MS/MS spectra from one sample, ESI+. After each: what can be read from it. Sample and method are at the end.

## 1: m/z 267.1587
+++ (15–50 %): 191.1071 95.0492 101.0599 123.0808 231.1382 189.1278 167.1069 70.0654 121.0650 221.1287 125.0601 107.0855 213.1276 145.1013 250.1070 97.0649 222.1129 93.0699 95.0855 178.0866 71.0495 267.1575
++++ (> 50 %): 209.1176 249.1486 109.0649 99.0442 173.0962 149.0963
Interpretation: Precursor loses H2O to 249.1486, 2 H2O to 231.1382, 3 H2O to 213.1276. Fragments with one fitting formula: 167.1069 C10H15O2+, 149.0963 C10H13O+, 145.1013 C11H13+, 125.0601 C7H9O2+, 123.0808 C8H11O+, 121.0650 C8H9O+, 109.0649 C7H9O+, 107.0855 C8H11+, 101.0599 C5H9O2+, 99.0442 C5H7O2+, 97.0649 C6H9O+, 95.0855 C7H11+, 95.0492 C6H7O+, 93.0699 C7H9+, 71.0495 C4H7O+, 70.0654 C4H8N+. Possible markers: 70.0654 (proline immonium). Elutes at 141 s.

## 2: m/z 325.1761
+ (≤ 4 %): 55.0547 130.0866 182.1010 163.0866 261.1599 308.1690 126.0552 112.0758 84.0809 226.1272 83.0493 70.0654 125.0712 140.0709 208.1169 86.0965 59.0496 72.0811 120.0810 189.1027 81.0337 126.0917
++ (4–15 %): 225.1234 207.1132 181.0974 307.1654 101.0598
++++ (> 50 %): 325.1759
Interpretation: Best ion formula, uncertain: C16H25N2O5+. Elutes at 142 s.
Assigned peaks: 325.1759: C16H25N2O5+ (precursor) | 307.1654: C16H23N2O4+ | 261.1599: C15H21N2O2+ | 225.1234: C11H17N2O3+ | 207.1132: C11H15N2O2+ | 189.1027: C11H13N2O+ | 181.0974: C9H13N2O2+ | 163.0866: C9H11N2O+ | 140.0709: C7H10NO2+ | 130.0866: C6H12NO2+ | 126.0917: C7H12NO+ | 126.0552: C6H8NO2+ | 125.0712: C6H9N2O+ | 120.0810: C8H10N+ | 112.0758: C6H10NO+ | 101.0598: C5H9O2+ | 86.0965: C5H12N+ | 84.0809: C5H10N+ | 83.0493: C5H7O+ | 81.0337: C5H5O+ | 72.0811: C4H10N+ | 70.0654: C4H8N+ | 59.0496: C3H7O+ | 55.0547: C4H7+

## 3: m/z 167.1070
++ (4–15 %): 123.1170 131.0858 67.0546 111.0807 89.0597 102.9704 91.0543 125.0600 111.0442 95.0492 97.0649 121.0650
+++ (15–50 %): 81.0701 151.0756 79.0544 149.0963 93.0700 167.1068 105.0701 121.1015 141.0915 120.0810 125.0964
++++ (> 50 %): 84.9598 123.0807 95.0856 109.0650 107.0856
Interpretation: Precursor loses H2O to 149.0963, C2H2O to 125.0964, CH2O2 to 121.1015, C2H4O2 to 107.0856. Fragments with one fitting formula: 151.0756 C9H11O2+, 149.0963 C10H13O+, 141.0915 C8H13O2+, 125.0964 C8H13O+, 125.0600 C7H9O2+, 123.1170 C9H15+, 123.0807 C8H11O+, 121.1015 C9H13+, 121.0650 C8H9O+, 120.0810 C8H10N+, 111.0807 C7H11O+, 111.0442 C6H7O2+, 109.0650 C7H9O+, 107.0856 C8H11+, 105.0701 C8H9+, 97.0649 C6H9O+, 95.0856 C7H11+, 95.0492 C6H7O+, 93.0700 C7H9+, 91.0543 C7H7+, 89.0597 C4H9O2+, 81.0701 C6H9+, 79.0544 C6H7+, 67.0546 C5H7+. Possible markers: 120.0810 (phenylalanine immonium). Elutes at 143 s.

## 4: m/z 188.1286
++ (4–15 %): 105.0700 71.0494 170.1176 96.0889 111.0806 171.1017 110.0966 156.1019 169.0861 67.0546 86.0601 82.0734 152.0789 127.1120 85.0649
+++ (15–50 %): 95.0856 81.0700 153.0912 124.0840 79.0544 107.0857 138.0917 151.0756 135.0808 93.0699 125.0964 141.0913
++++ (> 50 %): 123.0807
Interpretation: C9H18NO3+; most likely C9H14O3 as [M+NH4]+. No structure assigned. A better scan would help confirm this. Elutes at 143 s.
Assigned peaks: 171.1017: C9H15O3+ | 170.1176: C9H16NO2+ | 156.1019: C8H14NO2+ | 153.0912: C9H13O2+ | 141.0913: C8H13O2+ | 135.0808: C9H11O+ | 127.1120: C8H15O+ | 125.0964: C8H13O+ | 123.0807: C8H11O+ | 111.0806: C7H11O+ | 107.0857: C8H11+ | 105.0700: C8H9+ | 95.0856: C7H11+ | 93.0699: C7H9+ | 85.0649: C5H9O+ | 81.0700: C6H9+ | 79.0544: C6H7+ | 71.0494: C4H7O+ | 67.0546: C5H7+

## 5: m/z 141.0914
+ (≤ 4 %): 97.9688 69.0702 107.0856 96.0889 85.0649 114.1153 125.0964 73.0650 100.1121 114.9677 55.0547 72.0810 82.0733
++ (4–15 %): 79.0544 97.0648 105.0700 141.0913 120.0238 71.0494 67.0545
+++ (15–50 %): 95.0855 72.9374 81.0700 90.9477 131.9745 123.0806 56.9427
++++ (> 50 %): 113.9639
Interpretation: The ion is C8H13O2+. Some main peaks are unassigned, so the spectrum may be mixed. Elutes at 146 s.

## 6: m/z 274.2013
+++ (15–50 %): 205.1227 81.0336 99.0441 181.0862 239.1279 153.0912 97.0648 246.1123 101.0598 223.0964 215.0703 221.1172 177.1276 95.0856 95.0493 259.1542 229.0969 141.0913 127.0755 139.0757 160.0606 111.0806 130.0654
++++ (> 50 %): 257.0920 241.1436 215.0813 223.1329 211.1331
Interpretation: Best ion formula, uncertain: C14H28NO4+. A better scan would help confirm this. Elutes at 151 s.

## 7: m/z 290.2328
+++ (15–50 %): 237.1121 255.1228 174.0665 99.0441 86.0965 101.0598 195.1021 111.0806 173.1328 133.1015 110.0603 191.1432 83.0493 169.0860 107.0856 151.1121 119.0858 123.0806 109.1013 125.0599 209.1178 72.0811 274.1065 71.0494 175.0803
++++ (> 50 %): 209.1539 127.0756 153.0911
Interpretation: Best ion formula, uncertain: C15H32NO4+. Elutes at 152 s.
Assigned peaks: 209.1539: C13H21O2+ | 191.1432: C13H19O+ | 173.1328: C13H17+ | 153.0911: C9H13O2+ | 151.1121: C10H15O+ | 133.1015: C10H13+ | 127.0756: C7H11O2+ | 125.0599: C7H9O2+ | 123.0806: C8H11O+ | 119.0858: C9H11+ | 111.0806: C7H11O+ | 109.1013: C8H13+ | 107.0856: C8H11+ | 101.0598: C5H9O2+ | 99.0441: C5H7O2+ | 83.0493: C5H7O+ | 71.0494: C4H7O+

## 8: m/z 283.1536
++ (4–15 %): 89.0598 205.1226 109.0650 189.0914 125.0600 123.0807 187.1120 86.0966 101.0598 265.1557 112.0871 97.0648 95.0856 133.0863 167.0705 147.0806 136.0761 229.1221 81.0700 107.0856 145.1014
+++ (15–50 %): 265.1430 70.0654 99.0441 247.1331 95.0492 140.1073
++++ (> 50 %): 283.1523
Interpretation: Precursor loses H2O to 265.1430, 2 H2O to 247.1331, 3 H2O to 229.1221. Fragments with one fitting formula: 167.0705 C9H11O3+, 145.1014 C11H13+, 140.1073 C8H14NO+, 136.0761 C8H10NO+, 133.0863 C6H13O3+, 125.0600 C7H9O2+, 123.0807 C8H11O+, 112.0871 C5H10N3+, 109.0650 C7H9O+, 107.0856 C8H11+, 101.0598 C5H9O2+, 99.0441 C5H7O2+, 97.0648 C6H9O+, 95.0856 C7H11+, 95.0492 C6H7O+, 89.0598 C4H9O2+, 86.0966 C5H12N+, 81.0700 C6H9+, 70.0654 C4H8N+. Possible markers: 136.0761 (tyrosine immonium), 133.0863 (polyethylene glycol unit), 89.0598 (polyethylene glycol unit). Elutes at 152 s.

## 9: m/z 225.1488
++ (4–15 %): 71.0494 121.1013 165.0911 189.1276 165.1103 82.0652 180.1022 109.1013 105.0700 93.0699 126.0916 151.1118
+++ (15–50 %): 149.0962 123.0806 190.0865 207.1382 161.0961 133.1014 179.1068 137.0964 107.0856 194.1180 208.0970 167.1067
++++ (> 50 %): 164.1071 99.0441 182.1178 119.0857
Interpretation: C13H21O3+; most likely C13H20O3 as [M+H]+. No structure assigned. Elutes at 158 s.
Assigned peaks: 207.1382: C13H19O2+ | 189.1276: C13H17O+ | 179.1068: C11H15O2+ | 167.1067: C10H15O2+ | 165.0911: C10H13O2+ | 161.0961: C11H13O+ | 151.1118: C10H15O+ | 149.0962: C10H13O+ | 137.0964: C9H13O+ | 133.1014: C10H13+ | 123.0806: C8H11O+ | 121.1013: C9H13+ | 119.0857: C9H11+ | 109.1013: C8H13+ | 107.0856: C8H11+ | 105.0700: C8H9+ | 99.0441: C5H7O2+ | 93.0699: C7H9+ | 71.0494: C4H7O+

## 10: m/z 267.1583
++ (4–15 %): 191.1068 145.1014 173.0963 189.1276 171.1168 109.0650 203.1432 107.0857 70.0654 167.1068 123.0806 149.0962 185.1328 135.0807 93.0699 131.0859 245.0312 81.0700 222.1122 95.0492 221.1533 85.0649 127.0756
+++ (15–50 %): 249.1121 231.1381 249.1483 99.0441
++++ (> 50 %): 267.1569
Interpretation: Precursor loses H2O to 249.1483, 2 H2O to 231.1381, CH2O2 to 221.1533, CH2O2 + H2O to 203.1432. Fragments with one fitting formula: 149.0962 C10H13O+, 145.1014 C11H13+, 135.0807 C9H11O+, 131.0859 C10H11+, 127.0756 C7H11O2+, 123.0806 C8H11O+, 109.0650 C7H9O+, 107.0857 C8H11+, 99.0441 C5H7O2+, 95.0492 C6H7O+, 93.0699 C7H9+, 85.0649 C5H9O+, 81.0700 C6H9+, 70.0654 C4H8N+. Possible markers: 70.0654 (proline immonium). Elutes at 159 s.

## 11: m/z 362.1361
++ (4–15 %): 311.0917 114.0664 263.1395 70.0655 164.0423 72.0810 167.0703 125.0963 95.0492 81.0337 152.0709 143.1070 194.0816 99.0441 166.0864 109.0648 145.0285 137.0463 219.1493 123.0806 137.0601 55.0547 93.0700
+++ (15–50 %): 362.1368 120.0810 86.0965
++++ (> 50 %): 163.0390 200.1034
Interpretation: Best ion formula, uncertain: C20H21NNaO4+. Elutes at 162 s.
Assigned peaks: 362.1368: C20H21NNaO4+ (precursor) | 194.0816: C10H12NO3+ | 167.0703: C9H11O3+ | 166.0864: C9H12NO2+ | 163.0390: C9H7O3+ | 152.0709: C8H10NO2+ | 145.0285: C9H5O2+ | 143.1070: C8H15O2+ | 137.0601: C8H9O2+ | 125.0963: C8H13O+ | 123.0806: C8H11O+ | 120.0810: C8H10N+ | 109.0648: C7H9O+ | 99.0441: C5H7O2+ | 95.0492: C6H7O+ | 93.0700: C7H9+ | 86.0965: C5H12N+ | 81.0337: C5H5O+ | 72.0810: C4H10N+ | 70.0655: C4H8N+ | 55.0547: C4H7+

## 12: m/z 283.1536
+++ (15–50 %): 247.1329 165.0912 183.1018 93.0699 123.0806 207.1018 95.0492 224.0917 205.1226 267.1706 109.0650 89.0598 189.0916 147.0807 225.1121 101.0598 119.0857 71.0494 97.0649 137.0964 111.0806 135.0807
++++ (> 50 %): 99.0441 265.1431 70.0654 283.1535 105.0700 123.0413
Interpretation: Precursor loses H2O to 265.1431, 2 H2O to 247.1329, C6H10O4 to 137.0964. Fragments with one fitting formula: 137.0964 C9H13O+, 135.0807 C9H11O+, 123.0806 C8H11O+, 119.0857 C9H11+, 111.0806 C7H11O+, 109.0650 C7H9O+, 105.0700 C8H9+, 101.0598 C5H9O2+, 99.0441 C5H7O2+, 97.0649 C6H9O+, 95.0492 C6H7O+, 93.0699 C7H9+, 89.0598 C4H9O2+, 71.0494 C4H7O+, 70.0654 C4H8N+. Possible markers: 89.0598 (polyethylene glycol unit), 70.0654 (proline immonium). Elutes at 163 s.

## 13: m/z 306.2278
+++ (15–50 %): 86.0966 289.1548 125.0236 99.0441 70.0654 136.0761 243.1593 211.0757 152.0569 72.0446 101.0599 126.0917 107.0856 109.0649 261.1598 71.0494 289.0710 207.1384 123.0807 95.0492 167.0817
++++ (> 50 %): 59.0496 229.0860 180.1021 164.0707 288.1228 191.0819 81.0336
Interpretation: The ion is C15H32NO5+. A better scan would help confirm this. Elutes at 164 s.
Assigned peaks: 243.1593: C13H23O4+ | 207.1384: C13H19O2+ | 125.0236: C6H5O3+ | 123.0807: C8H11O+ | 109.0649: C7H9O+ | 107.0856: C8H11+ | 101.0599: C5H9O2+ | 99.0441: C5H7O2+ | 95.0492: C6H7O+ | 81.0336: C5H5O+ | 71.0494: C4H7O+ | 59.0496: C3H7O+

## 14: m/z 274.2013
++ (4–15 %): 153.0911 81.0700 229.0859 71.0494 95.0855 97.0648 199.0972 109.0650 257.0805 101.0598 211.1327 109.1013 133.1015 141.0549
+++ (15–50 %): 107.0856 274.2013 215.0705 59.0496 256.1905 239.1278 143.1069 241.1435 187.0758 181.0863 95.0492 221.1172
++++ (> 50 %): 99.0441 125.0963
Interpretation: Best ion formula, uncertain: C14H28NO4+. Elutes at 164 s.
Assigned peaks: 274.2013: C14H28NO4+ (precursor) | 256.1905: C14H26NO3+ | 211.1327: C12H19O3+ | 143.1069: C8H15O2+ | 141.0549: C7H9O3+ | 133.1015: C10H13+ | 125.0963: C8H13O+ | 109.1013: C8H13+ | 109.0650: C7H9O+ | 107.0856: C8H11+ | 101.0598: C5H9O2+ | 99.0441: C5H7O2+ | 97.0648: C6H9O+ | 95.0855: C7H11+ | 95.0492: C6H7O+ | 81.0700: C6H9+ | 71.0494: C4H7O+ | 59.0496: C3H7O+

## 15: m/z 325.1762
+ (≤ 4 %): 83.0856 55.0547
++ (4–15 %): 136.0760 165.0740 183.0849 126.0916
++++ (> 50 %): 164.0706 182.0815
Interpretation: Best ion formula, uncertain: C16H25N2O5+. Another ion of the same compound would help confirm this. Elutes at 174 s.
Assigned peaks: 182.0815: C9H12NO3+ | 164.0706: C9H10NO2+ | 136.0760: C8H10NO+ | 126.0916: C7H12NO+

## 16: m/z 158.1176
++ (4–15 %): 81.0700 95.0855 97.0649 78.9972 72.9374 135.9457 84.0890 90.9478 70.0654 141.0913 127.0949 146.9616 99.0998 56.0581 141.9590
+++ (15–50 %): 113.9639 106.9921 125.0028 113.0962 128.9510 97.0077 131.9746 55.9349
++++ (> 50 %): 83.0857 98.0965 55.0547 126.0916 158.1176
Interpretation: C8H16NO2+; most likely C8H15NO2 as [M+H]+. No structure assigned. Elutes at 174 s.
Assigned peaks: 158.1176: C8H16NO2+ (precursor) | 141.0913: C8H13O2+ | 126.0916: C7H12NO+ | 113.0962: C7H13O+ | 98.0965: C6H12N+ | 97.0649: C6H9O+ | 95.0855: C7H11+ | 83.0857: C6H11+ | 81.0700: C6H9+ | 70.0654: C4H8N+ | 55.0547: C4H7+

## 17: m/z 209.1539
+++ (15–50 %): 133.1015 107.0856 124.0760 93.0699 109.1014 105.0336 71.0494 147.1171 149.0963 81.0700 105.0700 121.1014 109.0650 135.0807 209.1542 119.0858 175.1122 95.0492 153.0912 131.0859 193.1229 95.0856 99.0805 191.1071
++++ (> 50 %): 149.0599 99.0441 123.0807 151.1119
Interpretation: C13H21O2+; most likely C13H20O2 as [M+H]+. No structure assigned. Elutes at 176 s.
Possible structures for C13H20O2 [M+H]+ (probability): CC(=O)C=CC12OC1(C)CCCC2(C)C 0.22 | 3,5,5-trimethyl-4-(3-oxobutyl)cyclohex-2-en-1-one, CC(=O)CCC1C(C)=CC(=O)CC1(C)C 0.09 | none of these 0.69
Assigned peaks: 209.1542: C13H21O2+ (precursor) | 193.1229: C12H17O2+ | 175.1122: C12H15O+ | 153.0912: C9H13O2+ | 151.1119: C10H15O+ | 149.0963: C10H13O+ | 147.1171: C11H15+ | 135.0807: C9H11O+ | 133.1015: C10H13+ | 131.0859: C10H11+ | 123.0807: C8H11O+ | 121.1014: C9H13+ | 119.0858: C9H11+ | 109.1014: C8H13+ | 109.0650: C7H9O+ | 107.0856: C8H11+ | 105.0700: C8H9+ | 105.0336: C7H5O+ | 99.0805: C6H11O+ | 99.0441: C5H7O2+ | 95.0856: C7H11+ | 95.0492: C6H7O+ | 93.0699: C7H9+ | 81.0700: C6H9+ | 71.0494: C4H7O+

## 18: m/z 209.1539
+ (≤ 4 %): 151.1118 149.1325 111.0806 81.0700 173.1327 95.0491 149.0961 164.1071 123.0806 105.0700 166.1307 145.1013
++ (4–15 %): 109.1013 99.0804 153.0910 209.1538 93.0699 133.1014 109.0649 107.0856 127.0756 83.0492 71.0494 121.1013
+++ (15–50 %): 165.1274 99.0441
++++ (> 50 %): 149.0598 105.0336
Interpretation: C13H21O2+; most likely C13H20O2 as [M+H]+. No structure assigned. Elutes at 200 s.
Assigned peaks: 209.1538: C13H21O2+ (precursor) | 165.1274: C11H17O+ | 153.0910: C9H13O2+ | 133.1014: C10H13+ | 127.0756: C7H11O2+ | 121.1013: C9H13+ | 109.1013: C8H13+ | 109.0649: C7H9O+ | 107.0856: C8H11+ | 105.0336: C7H5O+ | 99.0804: C6H11O+ | 99.0441: C5H7O2+ | 93.0699: C7H9+ | 83.0492: C5H7O+ | 71.0494: C4H7O+

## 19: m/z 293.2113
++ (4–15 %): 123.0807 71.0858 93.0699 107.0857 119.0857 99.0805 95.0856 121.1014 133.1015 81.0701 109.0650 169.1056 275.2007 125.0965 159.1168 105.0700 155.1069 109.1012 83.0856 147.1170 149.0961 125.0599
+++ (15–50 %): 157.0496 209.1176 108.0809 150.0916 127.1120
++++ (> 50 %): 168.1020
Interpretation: The ion is C18H29O3+. Elutes at 219 s.
Assigned peaks: 275.2007: C18H27O2+ | 209.1176: C12H17O3+ | 159.1168: C12H15+ | 155.1069: C9H15O2+ | 149.0961: C10H13O+ | 147.1170: C11H15+ | 133.1015: C10H13+ | 127.1120: C8H15O+ | 125.0965: C8H13O+ | 125.0599: C7H9O2+ | 123.0807: C8H11O+ | 121.1014: C9H13+ | 119.0857: C9H11+ | 109.1012: C8H13+ | 109.0650: C7H9O+ | 107.0857: C8H11+ | 105.0700: C8H9+ | 99.0805: C6H11O+ | 95.0856: C7H11+ | 93.0699: C7H9+ | 83.0856: C6H11+ | 81.0701: C6H9+ | 71.0858: C5H11+

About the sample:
Organism: Homo sapiens
Mass spectrometer: Q Exactive
Study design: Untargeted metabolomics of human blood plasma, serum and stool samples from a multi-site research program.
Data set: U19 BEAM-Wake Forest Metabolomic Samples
